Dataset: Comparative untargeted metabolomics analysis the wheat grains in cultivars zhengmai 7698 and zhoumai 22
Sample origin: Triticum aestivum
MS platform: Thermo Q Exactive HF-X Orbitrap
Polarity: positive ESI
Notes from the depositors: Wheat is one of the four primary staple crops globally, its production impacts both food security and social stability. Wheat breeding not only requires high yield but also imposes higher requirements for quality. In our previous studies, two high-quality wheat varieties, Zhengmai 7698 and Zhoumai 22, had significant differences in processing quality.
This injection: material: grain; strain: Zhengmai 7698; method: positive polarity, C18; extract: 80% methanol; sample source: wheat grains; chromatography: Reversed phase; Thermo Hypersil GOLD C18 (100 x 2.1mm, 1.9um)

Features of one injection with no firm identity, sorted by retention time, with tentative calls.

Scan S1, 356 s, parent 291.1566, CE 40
> 291.1564	999 "precursor"
> 274.2164	87
> 81.0704	73 "C6H9+"
> 95.0859	57 "C7H11+"
> 273.1843	50
> 55.0550	48 "C4H7+"
> 93.0703	47 "C7H9+"
> 109.1013	46 "C8H13+"
> 69.0705	42 "C5H9+"
> 109.0651	32 "C7H9O+"
Tentative composition C15H24NaO4+. Confidence 0.59. The spectrum may be mixed.

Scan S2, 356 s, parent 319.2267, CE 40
> 319.2267	999 "precursor"
> 260.1132	463
> 200.0923	289
> 81.0705	231 "C6H9+"
> 95.0496	215 "C6H7O+"
> 109.0651	196 "C7H9O+"
> 123.1171	194 "C9H15+"
> 301.2174	193 "C20H29O2+ loss of H2O"
> 302.2485	186
> 95.0859	177 "C7H11+"
Composition C20H31O3+; not identified further. Confidence 1.00. The spectrum may be mixed.

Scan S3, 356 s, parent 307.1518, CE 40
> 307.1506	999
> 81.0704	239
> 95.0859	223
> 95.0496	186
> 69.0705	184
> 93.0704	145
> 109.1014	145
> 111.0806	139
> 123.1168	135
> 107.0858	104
Tentative formulas, best first: C15H24NaO5+ (92% of fragment height). The first would be C15H24O5 as [M+Na]+. Assuming C15H24NaO5+: main product ions: 123.1168 C9H15+, 111.0806 C7H11O+, 109.1014 C8H13+, 107.0858 C8H11+, 95.0859 C7H11+, 95.0496 C6H7O+, 93.0704 C7H9+, 81.0704 C6H9+, 69.0705 C5H9+. The spectrum may be mixed.

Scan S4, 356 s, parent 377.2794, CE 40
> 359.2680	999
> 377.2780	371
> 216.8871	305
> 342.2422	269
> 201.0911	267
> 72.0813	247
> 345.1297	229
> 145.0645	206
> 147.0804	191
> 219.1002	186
Composition C22H37N2O3+; not identified further. A better scan would help confirm this. The spectrum may be mixed.

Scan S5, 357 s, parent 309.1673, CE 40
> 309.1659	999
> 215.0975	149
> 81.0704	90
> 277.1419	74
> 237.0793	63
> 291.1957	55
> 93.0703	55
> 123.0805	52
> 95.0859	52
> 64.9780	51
Mass differences fit CH4O to 277.1419. Low-mass fragments fit 95.0859 C7H11+, 93.0703 C7H9+, 81.0704 C6H9+. The spectrum may be mixed.

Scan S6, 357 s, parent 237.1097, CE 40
> 237.1105	999 "precursor"
> 131.0856	135 "C10H11+"
> 95.0859	124 "C7H11+"
> 215.0297	123
> 223.0635	118
> 107.0858	108 "C8H11+"
> 81.0704	104 "C6H9+"
> 91.0544	99 "C7H7+"
> 93.0704	78 "C7H9+"
> 109.1016	76 "C8H13+"
C11H18NaO4+; most likely C11H18O4 as [M+Na]+. No structure assigned. Confidence 0.85. The spectrum may be mixed.

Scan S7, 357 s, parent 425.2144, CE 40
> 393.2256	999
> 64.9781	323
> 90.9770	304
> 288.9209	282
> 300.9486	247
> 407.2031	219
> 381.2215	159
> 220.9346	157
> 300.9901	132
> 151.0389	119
Tentative composition C20H34NaO8+. A better scan would help confirm this. The spectrum may be mixed.

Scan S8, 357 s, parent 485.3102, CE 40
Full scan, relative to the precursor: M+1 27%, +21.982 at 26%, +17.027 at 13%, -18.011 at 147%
> 213.9221	999
> 95.0496	730 "C6H7O+"
> 109.0652	644 "C7H9O+"
> 305.2470	461 "C20H33O2+"
> 81.0704	428 "C6H9+"
> 64.9782	312
> 109.1014	298 "C8H13+"
> 300.9701	287
> 323.2578	279 "C20H35O3+"
> 95.0856	270 "C7H11+"
Composition C26H45O8+; not identified further. Confidence 0.98.

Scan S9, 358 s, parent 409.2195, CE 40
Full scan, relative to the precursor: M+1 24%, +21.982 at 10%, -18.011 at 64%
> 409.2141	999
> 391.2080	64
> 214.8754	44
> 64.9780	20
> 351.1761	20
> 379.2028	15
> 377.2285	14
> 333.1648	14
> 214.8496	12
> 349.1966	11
No confident match or formula.

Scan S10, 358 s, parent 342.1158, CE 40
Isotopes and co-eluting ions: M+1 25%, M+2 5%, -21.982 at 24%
> 342.1158	999 "precursor"
> 181.0494	50 "C9H9O4+"
> 216.7811	37
> 300.9614	15
> 81.0702	13 "C6H9+"
> 177.0552	13 "C10H9O3+"
> 307.0976	12
> 329.1260	12
> 109.0648	11 "C7H9O+"
> 67.0548	11 "C5H7+"
C13H21NNaO8+; most likely C13H21NO8 as [M+Na]+. No structure assigned. Another ion of the same compound would help confirm this. Confidence 0.84.

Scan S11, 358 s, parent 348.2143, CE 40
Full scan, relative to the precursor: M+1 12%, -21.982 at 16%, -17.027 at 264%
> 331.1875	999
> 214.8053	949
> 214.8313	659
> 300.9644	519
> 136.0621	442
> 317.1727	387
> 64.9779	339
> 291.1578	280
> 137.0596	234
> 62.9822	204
Mass differences fit NH3 to 331.1875, CH5N to 317.1727. Low-mass fragments fit 136.0621 C5H6N5+. Often a marker: 136.0621 (protonated adenine); isomers are possible.

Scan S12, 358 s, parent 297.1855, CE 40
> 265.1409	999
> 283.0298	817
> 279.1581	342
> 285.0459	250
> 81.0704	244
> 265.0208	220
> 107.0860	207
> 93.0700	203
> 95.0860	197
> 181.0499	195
Low-mass fragments fit 107.0860 C8H11+, 95.0860 C7H11+, 93.0700 C7H9+, 81.0704 C6H9+. The spectrum may be mixed.

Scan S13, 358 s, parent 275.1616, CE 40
> 275.1623	999 "precursor"
> 151.0389	116
> 105.0701	95 "C8H9+"
> 119.0860	68 "C9H11+"
> 147.1167	64 "C11H15+"
> 133.1015	64 "C10H13+"
> 91.0547	58 "C7H7+"
> 95.0857	57 "C7H11+"
> 81.0707	50 "C6H9+"
> 107.0858	48 "C8H11+"
Tentative composition C15H24NaO3+. Another ion of the same compound would help confirm this. Confidence 0.86. The spectrum may be mixed.

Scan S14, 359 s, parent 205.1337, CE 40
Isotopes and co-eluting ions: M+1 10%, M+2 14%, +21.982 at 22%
> 205.1339	999 "precursor"
> 58.0658	260 "C3H8N+"
> 146.0600	34 "C9H8NO+ loss of C3H9N"
> 188.0707	31
> 163.1120	25 "C11H15O+ loss of CH2N2"
> 145.1011	13 "C11H13+ loss of CH4N2O"
> 159.1162	12
> 135.1170	11 "C10H15+ loss of C2H2N2O"
> 191.9720	10
> 93.0704	8
C12H17N2O+; most likely C12H16N2O as [M+H]+. No structure assigned. Confidence 0.86.
Chance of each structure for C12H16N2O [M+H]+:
  N-Methylcytisine, CN1CC2CC(C1)c1cccc(=O)n1C2, p=16%
  other, p=84%

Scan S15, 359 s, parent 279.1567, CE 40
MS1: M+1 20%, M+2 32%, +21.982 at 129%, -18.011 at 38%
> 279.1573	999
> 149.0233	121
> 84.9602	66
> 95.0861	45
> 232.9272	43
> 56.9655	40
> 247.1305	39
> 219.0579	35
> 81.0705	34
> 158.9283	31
Tentative composition C14H24NaO4+. A better scan would help confirm this.

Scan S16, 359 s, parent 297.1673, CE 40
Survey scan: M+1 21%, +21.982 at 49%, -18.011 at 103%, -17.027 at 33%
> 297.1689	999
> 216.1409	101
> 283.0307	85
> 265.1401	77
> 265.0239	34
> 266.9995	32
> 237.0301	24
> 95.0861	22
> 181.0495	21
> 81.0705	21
Tentative composition C14H26NaO5+. Another ion of the same compound would help confirm this.

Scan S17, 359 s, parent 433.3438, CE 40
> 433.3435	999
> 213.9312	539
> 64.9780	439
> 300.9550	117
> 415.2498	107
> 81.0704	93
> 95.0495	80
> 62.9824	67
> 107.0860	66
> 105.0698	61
Low-mass fragments fit 107.0860 C8H11+, 105.0698 C8H9+, 95.0495 C6H7O+, 81.0704 C6H9+. The spectrum may be mixed.

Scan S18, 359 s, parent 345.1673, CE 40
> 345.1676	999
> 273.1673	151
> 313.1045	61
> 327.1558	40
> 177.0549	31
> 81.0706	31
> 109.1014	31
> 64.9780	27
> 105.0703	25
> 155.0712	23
Tentative composition C18H26NaO5+. The spectrum may be mixed.

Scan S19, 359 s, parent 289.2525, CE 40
> 289.2519	999 "precursor"
> 90.9770	680
> 95.0495	425 "C6H7O+"
> 220.9344	412
> 81.0703	400 "C6H9+"
> 93.0701	366 "C7H9+"
> 95.0858	316 "C7H11+"
> 107.0857	245 "C8H11+"
> 109.1015	213 "C8H13+"
> 69.0704	193 "C5H9+"
Composition C20H33O+; not identified further. Confidence 1.00. The spectrum may be mixed.

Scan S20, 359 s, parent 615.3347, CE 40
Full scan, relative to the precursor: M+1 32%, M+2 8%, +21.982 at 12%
> 615.3389	999 "precursor"
> 289.0531	474 "C9H14NaO9+"
> 597.3246	181 "C29H50NaO11+ loss of H2O"
> 245.0633	133 "C8H14NaO7+"
> 214.0376	132
> 571.3464	98 "C28H52NaO10+ loss of CO2"
> 367.2840	88
> 349.2712	53 "C20H38NaO3+"
> 300.9713	39
> 214.0122	34
C29H52NaO12+; most likely C29H52O12 as [M+Na]+. No structure assigned. Confidence 0.88.

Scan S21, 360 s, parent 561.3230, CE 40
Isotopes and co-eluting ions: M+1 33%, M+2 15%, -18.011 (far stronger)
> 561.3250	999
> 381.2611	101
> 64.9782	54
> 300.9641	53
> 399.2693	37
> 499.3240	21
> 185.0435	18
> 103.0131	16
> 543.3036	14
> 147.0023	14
Composition C26H50NaO11+; not identified further. A better scan would help confirm this.

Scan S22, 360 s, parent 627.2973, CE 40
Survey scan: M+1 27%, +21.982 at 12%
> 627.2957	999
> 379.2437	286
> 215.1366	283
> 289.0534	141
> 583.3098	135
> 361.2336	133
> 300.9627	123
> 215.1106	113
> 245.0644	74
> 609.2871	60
Mass differences fit H2O to 609.2871, CO2 to 583.3098.

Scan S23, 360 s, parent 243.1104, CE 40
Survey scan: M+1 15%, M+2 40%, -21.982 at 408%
> 243.1119	999 "precursor"
> 229.0743	83
> 172.0878	44 "C12H12O+•"
> 226.1808	32
> 159.1169	22 "C12H15+ loss of HN2NaO2"
> 229.1459	20
> 93.0701	20 "C7H9+"
> 107.0859	20 "C8H11+"
> 147.1172	20 "C11H15+ loss of CHN2NaO2"
> 169.1019	20
Tentative composition C12H16N2NaO2+. Another ion of the same compound would help confirm this. Confidence 0.79.

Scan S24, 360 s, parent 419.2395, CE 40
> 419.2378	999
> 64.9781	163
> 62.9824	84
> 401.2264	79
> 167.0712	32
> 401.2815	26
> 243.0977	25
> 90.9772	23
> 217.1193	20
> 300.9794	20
Low-mass fragments fit 167.0712 C9H11O3+. The spectrum may be mixed.

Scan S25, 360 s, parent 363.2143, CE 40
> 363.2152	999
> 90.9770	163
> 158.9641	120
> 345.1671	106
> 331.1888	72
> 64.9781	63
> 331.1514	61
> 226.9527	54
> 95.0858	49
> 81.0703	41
Mass differences fit CH4O to 331.1888. Low-mass fragments fit 95.0858 C7H11+, 81.0703 C6H9+. The spectrum may be mixed.

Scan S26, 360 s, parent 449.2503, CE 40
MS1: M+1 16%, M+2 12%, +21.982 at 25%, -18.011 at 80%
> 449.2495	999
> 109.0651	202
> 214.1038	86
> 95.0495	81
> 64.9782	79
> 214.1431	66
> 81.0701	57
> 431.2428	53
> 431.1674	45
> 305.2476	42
Low-mass fragments fit 109.0651 C7H9O+, 95.0495 C6H7O+, 81.0701 C6H9+.

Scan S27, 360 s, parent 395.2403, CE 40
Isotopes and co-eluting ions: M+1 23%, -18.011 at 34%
> 395.2402	999 "precursor"
> 377.2313	29 "C20H34NaO5+ loss of H2O"
> 215.0432	22
> 183.0633	8 "C7H12NaO4+"
> 337.1984	8 "C17H30NaO5+ loss of C3H6O"
> 307.1879	6 "C16H28NaO4+ loss of C4H8O2"
> 335.2198	6 "C18H32NaO4+ loss of C2H4O2"
> 262.1328	6
> 365.2293	5 "C19H34NaO5+ loss of CH2O"
> 300.9748	5
Tentative composition C20H36NaO6+. Confidence 0.81.

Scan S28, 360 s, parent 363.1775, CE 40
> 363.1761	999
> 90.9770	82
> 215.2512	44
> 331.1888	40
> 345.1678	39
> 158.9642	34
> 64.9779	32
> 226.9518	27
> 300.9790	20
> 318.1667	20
Mass differences fit H2O to 345.1678. The spectrum may be mixed.

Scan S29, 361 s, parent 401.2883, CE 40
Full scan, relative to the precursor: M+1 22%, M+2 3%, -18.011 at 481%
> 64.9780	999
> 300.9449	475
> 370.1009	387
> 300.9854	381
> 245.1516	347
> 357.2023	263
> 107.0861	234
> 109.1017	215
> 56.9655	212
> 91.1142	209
Low-mass fragments fit 109.1017 C8H13+, 107.0861 C8H11+.

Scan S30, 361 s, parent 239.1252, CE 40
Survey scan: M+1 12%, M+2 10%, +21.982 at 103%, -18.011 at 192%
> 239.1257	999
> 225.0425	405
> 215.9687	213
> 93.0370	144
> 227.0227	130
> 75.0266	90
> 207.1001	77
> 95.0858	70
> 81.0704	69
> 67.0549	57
C11H20NaO4+; most likely C11H20O4 as [M+Na]+. No structure assigned.

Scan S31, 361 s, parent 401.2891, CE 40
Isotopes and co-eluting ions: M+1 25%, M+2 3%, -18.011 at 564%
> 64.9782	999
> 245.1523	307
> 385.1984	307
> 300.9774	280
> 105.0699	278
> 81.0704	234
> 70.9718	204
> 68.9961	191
Low-mass fragments fit 105.0699 C8H9+, 81.0704 C6H9+.

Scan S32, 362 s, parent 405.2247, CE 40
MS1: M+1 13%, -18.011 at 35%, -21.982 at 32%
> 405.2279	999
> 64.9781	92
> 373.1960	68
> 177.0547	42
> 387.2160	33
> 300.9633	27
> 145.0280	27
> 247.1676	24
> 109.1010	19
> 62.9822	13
C21H34NaO6+; most likely C21H34O6 as [M+Na]+. No structure assigned.

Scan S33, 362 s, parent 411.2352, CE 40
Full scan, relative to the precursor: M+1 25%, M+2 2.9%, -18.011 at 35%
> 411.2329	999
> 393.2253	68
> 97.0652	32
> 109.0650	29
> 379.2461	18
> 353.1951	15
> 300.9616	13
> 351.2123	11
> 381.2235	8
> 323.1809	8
Tentative formulas, best first: C17H35N2O9+ (78% of fragment height). Mass differences fit H2O to 393.2253. Low-mass fragments fit 109.0650 C7H9O+, 97.0652 C6H9O+.

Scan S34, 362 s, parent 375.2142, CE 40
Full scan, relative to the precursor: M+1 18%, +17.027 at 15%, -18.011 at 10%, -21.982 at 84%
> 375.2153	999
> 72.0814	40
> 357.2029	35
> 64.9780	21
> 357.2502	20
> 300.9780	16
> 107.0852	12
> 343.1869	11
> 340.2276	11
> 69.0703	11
Low-mass fragments fit 107.0852 C8H11+, 72.0814 C4H10N+, 69.0703 C5H9+.
